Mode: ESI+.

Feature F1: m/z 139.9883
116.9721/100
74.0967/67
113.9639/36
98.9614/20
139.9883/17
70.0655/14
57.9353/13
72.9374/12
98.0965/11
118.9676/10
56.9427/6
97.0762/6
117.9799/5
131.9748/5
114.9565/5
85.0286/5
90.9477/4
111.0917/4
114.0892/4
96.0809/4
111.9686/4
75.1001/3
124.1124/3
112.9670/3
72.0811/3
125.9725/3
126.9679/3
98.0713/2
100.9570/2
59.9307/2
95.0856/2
Likely inorganic or metal-containing ion. (p = 0.80). Retention time: 368 s.

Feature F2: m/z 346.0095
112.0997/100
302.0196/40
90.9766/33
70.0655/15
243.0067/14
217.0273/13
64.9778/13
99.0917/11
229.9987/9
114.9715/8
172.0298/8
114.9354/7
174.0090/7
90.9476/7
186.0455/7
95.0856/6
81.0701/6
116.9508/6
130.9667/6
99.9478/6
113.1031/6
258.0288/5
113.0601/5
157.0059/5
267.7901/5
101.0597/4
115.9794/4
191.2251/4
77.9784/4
Likely iron adduct ion: FeC10H14N2O8+. A better scan would help confirm this. (p = 0.70). Retention time: 368 s.

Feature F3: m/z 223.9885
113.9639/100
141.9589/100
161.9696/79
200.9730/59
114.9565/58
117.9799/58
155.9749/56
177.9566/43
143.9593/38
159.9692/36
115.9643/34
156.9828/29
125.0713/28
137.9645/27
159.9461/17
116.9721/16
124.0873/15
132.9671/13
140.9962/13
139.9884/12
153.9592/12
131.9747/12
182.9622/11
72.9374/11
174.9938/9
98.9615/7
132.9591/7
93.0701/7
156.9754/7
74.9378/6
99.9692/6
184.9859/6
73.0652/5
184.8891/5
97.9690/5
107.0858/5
Likely inorganic or metal-containing ion. (p = 0.80). Retention time: 369 s.

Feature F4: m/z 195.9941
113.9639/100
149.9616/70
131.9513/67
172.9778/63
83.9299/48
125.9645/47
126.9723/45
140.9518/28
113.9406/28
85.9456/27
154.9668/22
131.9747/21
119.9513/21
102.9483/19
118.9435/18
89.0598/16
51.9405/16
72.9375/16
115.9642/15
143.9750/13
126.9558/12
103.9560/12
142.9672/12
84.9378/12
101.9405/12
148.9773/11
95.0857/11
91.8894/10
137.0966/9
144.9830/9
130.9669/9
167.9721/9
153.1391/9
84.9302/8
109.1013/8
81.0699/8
Likely inorganic or metal-containing ion. (p = 0.80). Retention time: 373 s.

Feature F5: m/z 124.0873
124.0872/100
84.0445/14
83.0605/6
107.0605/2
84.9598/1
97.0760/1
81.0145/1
Ion formula probably C6H10N3+. Retention time: 374 s.

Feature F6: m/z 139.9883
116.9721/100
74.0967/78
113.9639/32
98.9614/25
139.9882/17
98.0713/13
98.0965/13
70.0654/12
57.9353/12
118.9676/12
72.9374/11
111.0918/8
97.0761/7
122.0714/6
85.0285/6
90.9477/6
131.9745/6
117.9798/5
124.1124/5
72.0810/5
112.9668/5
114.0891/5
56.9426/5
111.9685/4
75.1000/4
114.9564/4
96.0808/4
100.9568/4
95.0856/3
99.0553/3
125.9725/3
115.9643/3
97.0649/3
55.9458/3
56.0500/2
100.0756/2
Likely inorganic or metal-containing ion. A better scan would help confirm this. (p = 0.78). Retention time: 379 s.

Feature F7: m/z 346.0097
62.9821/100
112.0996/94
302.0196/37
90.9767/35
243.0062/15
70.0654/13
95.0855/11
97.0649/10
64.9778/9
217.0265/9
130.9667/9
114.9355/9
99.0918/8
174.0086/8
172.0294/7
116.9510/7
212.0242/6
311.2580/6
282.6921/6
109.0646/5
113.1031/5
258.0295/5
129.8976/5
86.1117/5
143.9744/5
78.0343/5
Likely iron adduct ion: FeC10H14N2O8+. A better scan would help confirm this. (p = 0.70). Retention time: 380 s.

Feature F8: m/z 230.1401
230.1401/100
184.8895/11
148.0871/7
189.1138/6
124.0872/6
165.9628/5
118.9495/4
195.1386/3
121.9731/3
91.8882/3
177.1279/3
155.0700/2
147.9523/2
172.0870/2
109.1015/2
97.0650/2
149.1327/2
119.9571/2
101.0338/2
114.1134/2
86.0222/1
Ion formula probably C12H16N5+. A better scan would help confirm this. Retention time: 382 s.

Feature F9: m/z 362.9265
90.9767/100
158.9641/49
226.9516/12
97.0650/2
Likely salt cluster ion: C5H5O10Na6+. (p = 0.94). Retention time: 383 s.

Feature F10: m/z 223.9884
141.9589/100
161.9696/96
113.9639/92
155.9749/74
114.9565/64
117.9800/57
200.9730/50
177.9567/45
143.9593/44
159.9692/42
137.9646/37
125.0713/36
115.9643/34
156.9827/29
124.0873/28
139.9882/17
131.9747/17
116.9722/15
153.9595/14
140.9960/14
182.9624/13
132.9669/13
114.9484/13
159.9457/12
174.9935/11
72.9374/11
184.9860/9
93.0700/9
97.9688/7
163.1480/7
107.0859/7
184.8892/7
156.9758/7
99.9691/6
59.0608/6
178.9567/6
Likely inorganic or metal-containing ion. (p = 0.80). Retention time: 383 s.

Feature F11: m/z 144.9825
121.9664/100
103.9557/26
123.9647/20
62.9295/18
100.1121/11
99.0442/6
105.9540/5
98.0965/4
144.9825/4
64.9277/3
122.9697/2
Likely inorganic or metal-containing ion. (p = 0.80). Retention time: 385 s.

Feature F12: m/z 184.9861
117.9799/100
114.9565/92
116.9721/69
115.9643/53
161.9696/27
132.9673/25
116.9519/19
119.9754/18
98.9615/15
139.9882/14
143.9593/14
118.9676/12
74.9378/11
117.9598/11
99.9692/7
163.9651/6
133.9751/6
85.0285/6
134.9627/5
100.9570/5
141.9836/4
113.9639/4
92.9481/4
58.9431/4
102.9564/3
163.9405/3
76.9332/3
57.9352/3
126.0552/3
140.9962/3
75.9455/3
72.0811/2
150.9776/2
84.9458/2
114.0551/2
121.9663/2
Likely inorganic or metal-containing ion. (p = 0.80). Retention time: 386 s.

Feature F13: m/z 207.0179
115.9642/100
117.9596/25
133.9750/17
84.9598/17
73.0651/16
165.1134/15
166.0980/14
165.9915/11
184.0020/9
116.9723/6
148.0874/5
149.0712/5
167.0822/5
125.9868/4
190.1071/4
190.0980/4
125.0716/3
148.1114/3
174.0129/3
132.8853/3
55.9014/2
Likely inorganic or metal-containing ion. A better scan would help confirm this. (p = 0.78). Retention time: 388 s.

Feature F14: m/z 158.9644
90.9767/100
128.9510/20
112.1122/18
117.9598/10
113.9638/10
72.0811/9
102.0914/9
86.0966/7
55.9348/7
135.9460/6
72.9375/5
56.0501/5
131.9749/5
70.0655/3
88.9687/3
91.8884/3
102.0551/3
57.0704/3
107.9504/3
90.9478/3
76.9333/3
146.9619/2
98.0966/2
Likely inorganic or metal-containing ion. (p = 0.80). Retention time: 388 s.

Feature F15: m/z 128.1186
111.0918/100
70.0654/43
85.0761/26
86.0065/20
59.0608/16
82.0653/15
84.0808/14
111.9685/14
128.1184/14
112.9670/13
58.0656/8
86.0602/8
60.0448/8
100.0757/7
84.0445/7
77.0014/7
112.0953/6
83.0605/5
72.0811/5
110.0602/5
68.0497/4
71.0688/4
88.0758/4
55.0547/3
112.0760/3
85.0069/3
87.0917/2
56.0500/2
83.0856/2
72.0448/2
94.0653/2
Ion C6H14N3+, likely [M+H]+ of C6H13N3; structure open. (p = 0.79). Retention time: 394 s.
Peak formulas, by exact mass: m/z 128.1184 C6H14N3+ precursor; m/z 111.0918 C6H11N2+ (loss of NH3); m/z 85.0761 C4H9N2+ (loss of C2H5N); m/z 84.0808 C5H10N+ (loss of CH4N2); m/z 83.0605 C4H7N2+ (loss of C2H7N); m/z 82.0653 C5H8N+ (loss of CH6N2); m/z 72.0811 C4H10N+ (loss of C2H4N2); m/z 70.0654 C4H8N+ (loss of C2H6N2); m/z 68.0497 C4H6N+ (loss of C2H8N2); m/z 59.0608 C2H7N2+ (loss of C4H7N); m/z 58.0656 C3H8N+ (loss of C3H6N2)

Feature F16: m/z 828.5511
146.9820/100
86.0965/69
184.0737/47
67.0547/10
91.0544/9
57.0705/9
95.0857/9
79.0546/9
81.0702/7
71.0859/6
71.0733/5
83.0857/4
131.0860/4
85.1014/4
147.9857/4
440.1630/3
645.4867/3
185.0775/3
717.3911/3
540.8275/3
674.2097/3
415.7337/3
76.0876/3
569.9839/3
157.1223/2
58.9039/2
Likely the lipid PC 38:6 (C46H80NO8P, [M+Na]+). (p = 0.80). Retention time: 396 s.
Peak formulas, by exact mass: m/z 146.9820 C2H5NaO4P+; m/z 131.0860 C10H11+; m/z 95.0857 C7H11+; m/z 91.0544 C7H7+; m/z 86.0965 C5H12N+; m/z 83.0857 C6H11+; m/z 81.0702 C6H9+; m/z 79.0546 C6H7+; m/z 71.0859 C5H11+; m/z 67.0547 C5H7+; m/z 57.0705 C4H9+

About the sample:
Source: Homo sapiens
Mass spectrometer: Q Exactive
Study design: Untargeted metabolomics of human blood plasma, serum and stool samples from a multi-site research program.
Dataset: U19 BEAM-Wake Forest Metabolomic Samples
